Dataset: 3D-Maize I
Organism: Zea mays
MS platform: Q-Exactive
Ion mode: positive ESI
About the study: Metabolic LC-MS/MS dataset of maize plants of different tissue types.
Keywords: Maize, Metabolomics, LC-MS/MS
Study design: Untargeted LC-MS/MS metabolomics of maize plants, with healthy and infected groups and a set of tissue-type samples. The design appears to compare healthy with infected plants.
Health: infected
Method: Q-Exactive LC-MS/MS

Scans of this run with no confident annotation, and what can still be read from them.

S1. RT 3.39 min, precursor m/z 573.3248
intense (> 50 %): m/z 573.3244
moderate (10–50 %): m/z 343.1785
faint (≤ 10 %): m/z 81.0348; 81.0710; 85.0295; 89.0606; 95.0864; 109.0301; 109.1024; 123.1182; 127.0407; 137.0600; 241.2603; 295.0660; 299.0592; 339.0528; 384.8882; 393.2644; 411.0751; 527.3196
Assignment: Losses from the precursor: CH2O2 to 527.3196. Small ions: 95.0864 C7H11+, 89.0606 C4H9O2+. Commonly read as 89.0606 (polyethylene glycol unit), though other structures fit.

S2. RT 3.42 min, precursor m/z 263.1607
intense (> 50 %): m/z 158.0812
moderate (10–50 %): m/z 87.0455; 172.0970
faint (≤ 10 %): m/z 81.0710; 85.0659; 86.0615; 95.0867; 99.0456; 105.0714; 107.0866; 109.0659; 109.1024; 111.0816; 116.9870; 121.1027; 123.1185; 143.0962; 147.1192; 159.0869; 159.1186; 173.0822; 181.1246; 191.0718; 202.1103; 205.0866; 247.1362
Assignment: Ion formula probably C14H24NaO3+. The call may need more than this one scan. Much of the strong signal is not assigned to this ion.

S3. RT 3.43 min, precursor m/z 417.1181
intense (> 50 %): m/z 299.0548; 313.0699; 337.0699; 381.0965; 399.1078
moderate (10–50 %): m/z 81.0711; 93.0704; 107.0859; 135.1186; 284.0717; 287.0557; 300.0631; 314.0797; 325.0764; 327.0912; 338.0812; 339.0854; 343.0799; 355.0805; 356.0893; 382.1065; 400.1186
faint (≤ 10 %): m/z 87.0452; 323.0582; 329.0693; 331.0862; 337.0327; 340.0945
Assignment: [M+H]+ of C21H20O9; a weak lead is CC1OC(c2c(O)cc(O)c3c(=O)cc(-c4ccc(O)c(O)c4)oc23)CC(O)C1O or something close to it. Class: Flavonoids.
Fragment ions: m/z 399.1078 C21H19O8+ (loss of H2O) | m/z 382.1065 C21H18O7+• | m/z 381.0965 C21H17O7+ (loss of 2 H2O) | m/z 356.0893 C19H16O7+• | m/z 355.0805 C19H15O7+ (loss of C2H6O2) | m/z 339.0854 C19H15O6+ (loss of C2H6O3) | m/z 337.0699 C19H13O6+ (loss of C2H8O3) | m/z 314.0797 C17H14O6+• | m/z 313.0699 C17H13O6+ (loss of C4H8O3) | m/z 300.0631 C16H12O6+• | m/z 299.0548 C16H11O6+ (loss of C5H10O3) | m/z 287.0557 C15H11O6+ (loss of C6H10O3) | m/z 107.0859 C8H11+ | m/z 93.0704 C7H9+ | m/z 87.0452 C4H7O2+
Ranked candidates for C21H20O9 [M+H]+: CC1OC(c2c(O)cc(O)c3c(=O)cc(-c4ccc(O)c(O)c4)oc23)CC(O)C1O 13% | CC1OC(c2c(O)cc3oc(-c4ccc(O)c(O)c4)cc(=O)c3c2O)CC(O)C1O 4% | something else 83%

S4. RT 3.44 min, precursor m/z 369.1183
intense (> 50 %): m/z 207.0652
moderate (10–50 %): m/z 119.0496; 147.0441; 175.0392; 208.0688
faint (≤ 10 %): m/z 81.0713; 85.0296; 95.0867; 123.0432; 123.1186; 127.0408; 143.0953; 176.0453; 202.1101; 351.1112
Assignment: Ion formula probably C17H21O9+. The call may need more than this one scan.
Fragment ions: m/z 207.0652 C11H11O4+ (loss of C6H10O5) | m/z 175.0392 C10H7O3+ (loss of C7H14O6) | m/z 147.0441 C9H7O2+ | m/z 119.0496 C8H7O+
Ranked candidates for C17H20O9 [M+H]+: Methyl chlorogenate, COC(=O)C1(O)CC(O)C(O)C(OC(=O)C=Cc2ccc(O)c(O)c2)C1 26% | Methyl-4-O-caffeoylquinate, COC(=O)C1(O)CC(O)C(OC(=O)C=Cc2ccc(O)c(O)c2)C(O)C1 6% | 3-O-caffeoyl-1-methylquinic acid, COC1(C(=O)O)CC(O)C(O)C(OC(=O)C=Cc2ccc(O)c(O)c2)C1 4% | something else 64%

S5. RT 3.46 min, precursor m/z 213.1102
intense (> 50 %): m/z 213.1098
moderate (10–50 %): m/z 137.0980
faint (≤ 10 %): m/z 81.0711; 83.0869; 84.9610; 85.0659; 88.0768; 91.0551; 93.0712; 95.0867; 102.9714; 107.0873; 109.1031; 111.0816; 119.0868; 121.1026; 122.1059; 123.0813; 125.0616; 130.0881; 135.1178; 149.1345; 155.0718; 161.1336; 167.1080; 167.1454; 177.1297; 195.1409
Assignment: Composition C9H18NaO4+; not identified further. Another ion of the same compound would help confirm this.

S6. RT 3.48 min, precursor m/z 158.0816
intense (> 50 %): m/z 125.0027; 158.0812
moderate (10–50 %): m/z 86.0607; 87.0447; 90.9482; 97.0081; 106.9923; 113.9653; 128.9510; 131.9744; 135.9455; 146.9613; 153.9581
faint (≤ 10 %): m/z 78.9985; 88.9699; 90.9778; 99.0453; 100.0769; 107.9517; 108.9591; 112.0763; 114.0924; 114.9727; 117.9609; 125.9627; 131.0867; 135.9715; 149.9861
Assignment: Composition C7H12NO3+; not identified further. Another ion of the same compound would help confirm this. Much of the strong signal is not assigned to this ion.

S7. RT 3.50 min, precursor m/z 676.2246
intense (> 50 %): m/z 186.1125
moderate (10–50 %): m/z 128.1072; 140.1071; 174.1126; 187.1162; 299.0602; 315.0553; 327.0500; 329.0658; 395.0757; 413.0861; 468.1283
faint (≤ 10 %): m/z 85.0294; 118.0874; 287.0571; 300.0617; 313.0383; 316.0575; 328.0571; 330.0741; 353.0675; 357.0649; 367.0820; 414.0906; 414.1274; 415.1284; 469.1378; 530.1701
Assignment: Ion formula probably C32H38NO15+.
Fragment ions: m/z 468.1283 C24H22NO9+ | m/z 413.0861 C21H17O9+ | m/z 395.0757 C21H15O8+ | m/z 329.0658 C17H13O7+ | m/z 327.0500 C17H11O7+ | m/z 315.0553 C9H15O12+ | m/z 299.0602 C9H15O11+ | m/z 186.1125 C9H16NO3+ | m/z 174.1126 C8H16NO3+ | m/z 140.1071 C8H14NO+ | m/z 128.1072 C7H14NO+ | m/z 85.0294 C4H5O2+

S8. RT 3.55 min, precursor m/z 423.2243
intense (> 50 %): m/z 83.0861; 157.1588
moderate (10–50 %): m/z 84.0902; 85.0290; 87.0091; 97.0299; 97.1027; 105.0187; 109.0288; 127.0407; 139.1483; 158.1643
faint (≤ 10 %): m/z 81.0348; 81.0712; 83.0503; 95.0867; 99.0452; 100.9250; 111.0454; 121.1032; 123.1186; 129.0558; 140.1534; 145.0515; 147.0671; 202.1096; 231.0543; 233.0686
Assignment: Small ions: 139.1483 C10H19+, 109.0288 C6H5O2+, 105.0187 C3H5O4+, 85.0290 C4H5O2+, 83.0861 C6H11+.

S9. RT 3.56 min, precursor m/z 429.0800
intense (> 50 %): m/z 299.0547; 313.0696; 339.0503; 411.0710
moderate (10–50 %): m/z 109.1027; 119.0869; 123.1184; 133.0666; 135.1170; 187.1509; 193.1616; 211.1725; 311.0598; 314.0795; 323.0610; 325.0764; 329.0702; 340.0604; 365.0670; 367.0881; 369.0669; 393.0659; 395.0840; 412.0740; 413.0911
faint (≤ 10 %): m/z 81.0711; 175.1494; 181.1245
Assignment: Ion formula probably C21H17O10+.

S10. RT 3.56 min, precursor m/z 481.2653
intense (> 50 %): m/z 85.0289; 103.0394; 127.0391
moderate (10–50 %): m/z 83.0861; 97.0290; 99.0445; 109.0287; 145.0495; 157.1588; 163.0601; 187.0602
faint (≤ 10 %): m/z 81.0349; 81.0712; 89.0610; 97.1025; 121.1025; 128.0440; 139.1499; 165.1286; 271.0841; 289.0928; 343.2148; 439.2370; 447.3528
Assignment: Losses from the precursor: C12H20O10 to 157.1588. Small ions: 127.0391 C6H7O3+, 109.0287 C6H5O2+, 103.0394 C4H7O3+, 99.0445 C5H7O2+, 97.0290 C5H5O2+, 85.0289 C4H5O2+, 83.0861 C6H11+.

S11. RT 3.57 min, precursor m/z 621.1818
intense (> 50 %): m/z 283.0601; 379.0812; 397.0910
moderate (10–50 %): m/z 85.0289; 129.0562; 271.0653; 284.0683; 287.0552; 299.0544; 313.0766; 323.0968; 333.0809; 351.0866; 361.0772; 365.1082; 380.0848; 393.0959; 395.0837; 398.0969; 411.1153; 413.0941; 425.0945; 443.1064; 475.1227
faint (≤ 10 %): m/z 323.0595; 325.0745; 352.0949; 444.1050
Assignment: Ion C29H33O15+, likely [M+H]+ of C29H32O15; structure open. A better scan would help confirm this.
Fragment ions: m/z 475.1227 C23H23O11+ (loss of C6H10O4) | m/z 425.0945 C15H21O14+ (loss of C14H12O) | m/z 413.0941 C14H21O14+ | m/z 411.1153 C15H23O13+ | m/z 397.0910 C21H17O8+ | m/z 395.0837 C14H19O13+ | m/z 393.0959 C22H17O7+ | m/z 379.0812 C21H15O7+ | m/z 365.1082 C14H21O11+ | m/z 361.0772 C14H17O11+ | m/z 351.0866 C20H15O6+ | m/z 333.0809 C13H17O10+ | m/z 323.0968 C12H19O10+ | m/z 313.0766 C10H17O11+ | m/z 299.0544 C16H11O6+ | m/z 287.0552 C15H11O6+ | m/z 284.0683 C16H12O5+• | m/z 283.0601 C16H11O5+ | m/z 271.0653 C8H15O10+ | m/z 85.0289 C4H5O2+

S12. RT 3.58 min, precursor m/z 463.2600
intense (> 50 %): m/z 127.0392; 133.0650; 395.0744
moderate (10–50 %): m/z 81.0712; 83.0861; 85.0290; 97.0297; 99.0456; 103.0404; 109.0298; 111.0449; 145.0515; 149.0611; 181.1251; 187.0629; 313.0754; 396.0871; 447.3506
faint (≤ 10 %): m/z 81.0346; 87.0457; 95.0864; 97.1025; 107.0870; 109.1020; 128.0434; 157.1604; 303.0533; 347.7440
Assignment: Small ions: 127.0392 C6H7O3+, 111.0449 C6H7O2+, 109.1020 C8H13+, 95.0864 C7H11+, 85.0290 C4H5O2+, 83.0861 C6H11+.

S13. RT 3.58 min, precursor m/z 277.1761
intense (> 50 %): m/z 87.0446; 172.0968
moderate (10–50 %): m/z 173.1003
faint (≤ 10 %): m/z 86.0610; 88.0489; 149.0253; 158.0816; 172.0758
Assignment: Ion formula probably C12H25N2O5+.
Fragment ions: m/z 172.0968 C8H14NO3+ (loss of C4H11NO2) | m/z 158.0816 C7H12NO3+ (loss of C5H13NO2) | m/z 87.0446 C4H7O2+ (loss of C8H18N2O3)

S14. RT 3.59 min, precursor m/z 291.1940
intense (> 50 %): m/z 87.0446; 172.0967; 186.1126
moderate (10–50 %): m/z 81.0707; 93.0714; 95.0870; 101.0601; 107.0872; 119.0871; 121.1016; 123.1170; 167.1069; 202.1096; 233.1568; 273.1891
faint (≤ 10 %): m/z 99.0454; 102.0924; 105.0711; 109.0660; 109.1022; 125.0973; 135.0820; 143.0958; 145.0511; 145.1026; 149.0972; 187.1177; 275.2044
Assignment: Ion formula probably C18H27O3+. A better scan would help confirm this.

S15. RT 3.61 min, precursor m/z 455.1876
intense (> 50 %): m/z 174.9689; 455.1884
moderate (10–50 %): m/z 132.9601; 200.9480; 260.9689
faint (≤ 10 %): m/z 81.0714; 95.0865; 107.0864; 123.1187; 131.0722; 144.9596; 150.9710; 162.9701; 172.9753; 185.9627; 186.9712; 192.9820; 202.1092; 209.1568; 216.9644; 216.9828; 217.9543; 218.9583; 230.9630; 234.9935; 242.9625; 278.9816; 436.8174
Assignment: Ion formula probably C20H32NaO10+. Another ion of the same compound would help confirm this.

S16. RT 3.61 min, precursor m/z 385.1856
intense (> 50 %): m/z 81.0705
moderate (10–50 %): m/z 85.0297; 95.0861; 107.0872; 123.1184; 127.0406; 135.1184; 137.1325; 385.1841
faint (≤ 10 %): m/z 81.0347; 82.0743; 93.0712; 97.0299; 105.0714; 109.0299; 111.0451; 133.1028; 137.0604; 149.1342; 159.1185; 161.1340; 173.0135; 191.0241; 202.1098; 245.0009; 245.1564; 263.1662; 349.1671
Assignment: Small ions: 137.1325 C10H17+, 95.0861 C7H11+, 81.0705 C6H9+.

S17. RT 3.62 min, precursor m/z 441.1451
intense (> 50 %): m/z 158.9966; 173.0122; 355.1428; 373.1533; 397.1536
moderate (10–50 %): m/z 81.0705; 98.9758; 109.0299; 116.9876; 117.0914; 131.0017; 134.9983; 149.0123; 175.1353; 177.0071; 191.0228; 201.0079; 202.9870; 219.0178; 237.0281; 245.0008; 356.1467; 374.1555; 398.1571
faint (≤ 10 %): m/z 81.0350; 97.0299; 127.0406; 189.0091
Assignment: Small ions: 117.0914 C6H13O2+, 81.0705 C6H9+.

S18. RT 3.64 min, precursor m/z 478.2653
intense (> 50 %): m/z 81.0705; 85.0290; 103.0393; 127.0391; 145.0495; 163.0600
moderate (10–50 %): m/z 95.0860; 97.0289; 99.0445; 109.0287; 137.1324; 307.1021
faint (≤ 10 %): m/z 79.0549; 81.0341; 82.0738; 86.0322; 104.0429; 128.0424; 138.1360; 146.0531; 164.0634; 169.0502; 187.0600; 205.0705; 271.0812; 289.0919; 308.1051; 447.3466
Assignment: [M+NH4]+ of C22H36O10; a weak lead is C=CC(C)(CCC=C(C)C)OC1OC(COC(=O)CC(C)(O)CC(=O)O)C(O)C(O)C1O or something close to it. Class: Saccharolipids.
Fragment ions: m/z 307.1021 C12H19O9+ (loss of C10H21NO) | m/z 289.0919 C12H17O8+ (loss of C10H23NO2) | m/z 205.0705 C8H13O6+ | m/z 187.0600 C8H11O5+ | m/z 163.0600 C6H11O5+ | m/z 145.0495 C6H9O4+ | m/z 137.1324 C10H17+ | m/z 127.0391 C6H7O3+ | m/z 109.0287 C6H5O2+ | m/z 103.0393 C4H7O3+ | m/z 99.0445 C5H7O2+ | m/z 97.0289 C5H5O2+ | m/z 95.0860 C7H11+ | m/z 85.0290 C4H5O2+ | m/z 81.0705 C6H9+ | m/z 81.0341 C5H5O+ | m/z 79.0549 C6H7+
Ranked candidates for C22H36O10 [M+NH4]+: C=CC(C)(CCC=C(C)C)OC1OC(COC(=O)CC(C)(O)CC(=O)O)C(O)C(O)C1O 37% | CC(C)=CCCC(C)=CCOC1OC(COC(=O)CC(C)(O)CC(=O)O)C(O)C(O)C1O (in silico) 3% | something else 60%

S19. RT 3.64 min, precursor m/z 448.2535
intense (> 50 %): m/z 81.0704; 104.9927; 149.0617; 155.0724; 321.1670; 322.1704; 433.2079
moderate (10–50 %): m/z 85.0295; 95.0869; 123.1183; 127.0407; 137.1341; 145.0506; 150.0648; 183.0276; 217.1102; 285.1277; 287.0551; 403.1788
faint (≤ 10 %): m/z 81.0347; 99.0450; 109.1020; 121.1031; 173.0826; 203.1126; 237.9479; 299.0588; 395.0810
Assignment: Ion formula probably C21H38NO9+. The call may need more than this one scan.
